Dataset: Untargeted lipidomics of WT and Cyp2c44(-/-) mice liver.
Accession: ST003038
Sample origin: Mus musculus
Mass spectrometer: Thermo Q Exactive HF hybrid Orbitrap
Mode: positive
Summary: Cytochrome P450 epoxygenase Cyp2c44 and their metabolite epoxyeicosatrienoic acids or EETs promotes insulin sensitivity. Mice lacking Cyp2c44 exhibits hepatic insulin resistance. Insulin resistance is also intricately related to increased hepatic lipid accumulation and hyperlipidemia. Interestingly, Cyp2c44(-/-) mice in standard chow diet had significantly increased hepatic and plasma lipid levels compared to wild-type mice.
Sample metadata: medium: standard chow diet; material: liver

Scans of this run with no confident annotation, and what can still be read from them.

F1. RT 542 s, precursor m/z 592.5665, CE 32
Dominant:
262.2527 [C18H32N+] 574.5555 [C38H72NO2+ (H2O lost)]
Intermediate:
82.0650 [C5H8N+] 280.2630 [C18H34NO+]
Minor:
56.0496 67.0542 69.0698 81.0698 93.0698 95.0854 250.2527 [C17H32N+] 264.2684 [C18H34N+] 556.5444 [C38H70NO+ (2 H2O lost)] 575.5647
Interpretation: A weak lead: Cer 38:2;O2, C38H73NO3, [M+H]+.

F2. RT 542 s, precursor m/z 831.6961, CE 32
Dominant:
184.0729 [C5H15NO4P+]
Intermediate:
86.0963 [C5H12N+] 124.9995 [C2H6O4P+] 831.6962 [C47H96N2O7P+ precursor]
Minor:
60.0808
Interpretation: Tentative composition C47H96N2O7P+. Another ion of the same compound would help confirm this.

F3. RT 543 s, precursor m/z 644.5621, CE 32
Dominant:
262.2528 [C18H32N+] 264.2683 [C18H34N+] 626.5875
Intermediate:
57.0700 [C4H9+] 67.0542 [C5H7+] 71.0855 [C5H11+] 79.0541 [C6H7+] 81.0697 [C6H9+] 82.0650 93.0697 [C7H9+] 95.0853 [C7H11+] 293.2253 [C22H29+] 311.2368 [C22H31O+] 608.5770
Interpretation: Tentative composition C41H74NO4+.

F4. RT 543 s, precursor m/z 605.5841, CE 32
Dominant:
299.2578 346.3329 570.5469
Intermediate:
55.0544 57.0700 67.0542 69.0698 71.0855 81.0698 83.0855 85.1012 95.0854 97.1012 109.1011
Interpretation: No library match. No formula scored well. Losses from the precursor: H2O + NH3 to 570.5469. Small ions: 109.1011 C8H13+, 97.1012 C7H13+, 95.0854 C7H11+, 85.1012 C6H13+, 83.0855 C6H11+, 81.0698 C6H9+, 71.0855 C5H11+, 69.0698 C5H9+, 67.0542 C5H7+, 57.0700 C4H9+, 55.0544 C4H7+.

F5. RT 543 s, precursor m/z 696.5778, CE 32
Dominant:
423.3095 [C25H43O5+] 577.5183 [C37H69O4+ (C4H9NO3 lost)]
Intermediate:
57.0700 [C4H9+] 67.0542 [C5H7+] 69.0697 [C5H9+] 71.0854 [C5H11+] 81.0698 [C6H9+] 83.0853 [C6H11+] 85.0283 [C4H5O2+] 95.0853 [C7H11+] 109.1010 [C8H13+] 397.2942 [C23H41O5+] 696.5753 [C41H78NO7+ precursor]
Minor:
97.1010 [C7H13+]
Interpretation: Tentative composition C41H78NO7+.

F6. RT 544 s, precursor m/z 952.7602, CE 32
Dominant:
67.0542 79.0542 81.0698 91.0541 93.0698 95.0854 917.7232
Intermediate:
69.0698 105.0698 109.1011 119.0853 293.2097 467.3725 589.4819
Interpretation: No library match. No formula scored well. Losses from the precursor: H2O + NH3 to 917.7232. Small ions: 119.0853 C9H11+, 109.1011 C8H13+, 105.0698 C8H9+, 95.0854 C7H11+, 93.0698 C7H9+, 91.0541 C7H7+, 81.0698 C6H9+, 79.0542 C6H7+, 69.0698 C5H9+, 67.0542 C5H7+.

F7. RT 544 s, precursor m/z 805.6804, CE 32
Dominant:
184.0729 [C5H15NO4P+]
Intermediate:
86.0963 [C5H12N+] 805.6807 [C45H94N2O7P+ precursor]
Minor:
60.0809 124.9995 [C2H6O4P+] 665.5881
Interpretation: Likely formula C45H93N2O7P ([M+H]+, ion C45H94N2O7P+).

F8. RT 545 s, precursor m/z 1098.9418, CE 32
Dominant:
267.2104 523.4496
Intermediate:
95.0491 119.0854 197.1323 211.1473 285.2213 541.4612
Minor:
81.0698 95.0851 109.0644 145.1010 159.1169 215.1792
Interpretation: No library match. No formula scored well. Small ions: 159.1169 C12H15+, 145.1010 C11H13+, 119.0854 C9H11+, 95.0851 C7H11+, 81.0698 C6H9+.

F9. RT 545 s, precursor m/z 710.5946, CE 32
Dominant:
437.3252 [C26H45O5+] 577.5186 [C37H69O4+ (C5H11NO3 lost)]
Intermediate:
57.0700 [C4H9+] 67.0542 [C5H7+] 69.0698 [C5H9+] 71.0491 [C4H7O+] 71.0855 [C5H11+] 81.0698 [C6H9+] 83.0854 [C6H11+] 95.0854 [C7H11+] 99.0439 [C5H7O2+] 109.1011 [C8H13+] 151.0752 [C9H11O2+] 411.3100 [C24H43O5+]
Interpretation: Likely formula C42H76O7 ([M+NH4]+, ion C42H80NO7+). Class: Glycerolipids.

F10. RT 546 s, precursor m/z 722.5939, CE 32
Dominant:
423.3098 [C25H43O5+] 603.5343 [C39H71O4+ (C4H9NO3 lost)]
Intermediate:
67.0541 [C5H7+] 69.0698 [C5H9+] 81.0698 [C6H9+] 83.0854 [C6H11+] 85.0283 [C4H5O2+] 95.0854 [C7H11+] 109.1010 [C8H13+] 111.0438 [C6H7O2+] 421.2937 [C25H41O5+] 425.3256 [C25H45O5+] 577.5176 [C37H69O4+ (C6H11NO3 lost)] 722.5938 [C43H80NO7+ precursor]
Interpretation: Tentative composition C43H80NO7+.

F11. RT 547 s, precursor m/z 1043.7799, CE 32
Dominant:
306.2787 [C20H36NO+]
Intermediate:
623.5036
Minor:
79.0542 81.0698 [C6H9+] 83.0855 91.0541 93.0699 [C7H9+] 95.0855 [C7H11+] 98.0601 109.1012 [C8H13+] 119.0854 184.0727 [C5H15NO4P+] 307.2821 624.5048
Interpretation: Likely formula C61H104NO9P ([M+NH4]+, ion C61H108N2O9P+).
Possible structures for C61H104NO9P [M+NH4]+ (probability): CCC=CCC=CCC=CCC=CCC=CCC=CCCC(=O)OC(COC(=O)CCCCCCCCCCCCCCC)COP(=O)(O)OCCNC(=O)CCCCCCCC=CCC=CCCCCC: 9% | CCC=CCC=CCC=CCC=CCC=CCC=CCCC(=O)OCC(COP(=O)(O)OCCNC(=O)CCCCCCCC=CCC=CCCCCC)OC(=O)CCCCCCCCCCCCCCC: 4% | not listed: 87%

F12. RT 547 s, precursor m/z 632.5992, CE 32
Dominant:
250.2526 [C17H32N+] 614.5873 [C41H76NO2+ (H2O lost)]
Intermediate:
82.0650 [C5H8N+] 262.2526 [C18H32N+] 268.2632 [C17H34NO+] 596.5752 [C41H74NO+ (2 H2O lost)]
Minor:
67.0542 [C5H7+] 69.0698 [C5H9+] 81.0698 [C6H9+] 95.0854 [C7H11+] 238.2526 [C16H32N+] 248.2369 [C17H30N+] 264.2686 [C18H34N+] 280.2630 [C18H34NO+]
Interpretation: A weak lead: Cer 41:3;O2, C41H77NO3, [M+H]+.

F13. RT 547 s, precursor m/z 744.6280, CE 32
Dominant:
184.0728 [C5H15NO4P+]
Intermediate:
86.0963 [C5H12N+] 124.9995 [C2H6O4P+] 603.5327 744.6280 [C43H87NO6P+ precursor]
Minor:
60.0808 81.0698 95.0854 100.1119
Interpretation: Tentative composition C43H87NO6P+.
Possible structures for C43H87NO6P [M]+ (probability): CCCCCCCCCCCCCCCCCC(=O)C(COP(=O)(O)OCC[N+](C)(C)C)C(=O)CCCCCCCCCCCCCCCCC: 13% | not listed: 87%

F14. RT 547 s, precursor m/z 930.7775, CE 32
Dominant:
67.0542 [C5H7+] 81.0698 [C6H9+] 95.0854 [C7H11+] 601.5189 [C39H69O4+] 613.4832 [C39H65O5+] 615.4983 [C39H67O5+] 771.6139 [C48H83O7+ (C9H21NO lost)] 895.7375 [C57H99O7+ (H2O + NH3 lost)]
Intermediate:
69.0698 [C5H9+] 79.0541 [C6H7+] 93.0698 [C7H9+] 109.1010 [C8H13+] 277.2160 [C18H29O2+] 930.7764 [C57H104NO8+ precursor]
Interpretation: Tentative composition C57H104NO8+.

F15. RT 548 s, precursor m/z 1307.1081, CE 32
Dominant:
341.3045 [C21H41O3+]
Intermediate:
95.0854 [C7H11+] 184.0728 [C9H12O4+•] 203.1791 [C15H23+] 269.2266 [C20H29+] 287.2371 [C20H31O+] 361.2720 [C23H37O3+] 627.5347 645.5438 662.5741
Minor:
91.0538 [C7H7+] 109.1006 [C8H13+] 119.0851 [C9H11+] 123.1163
Interpretation: Tentative composition C82H148NO10+.
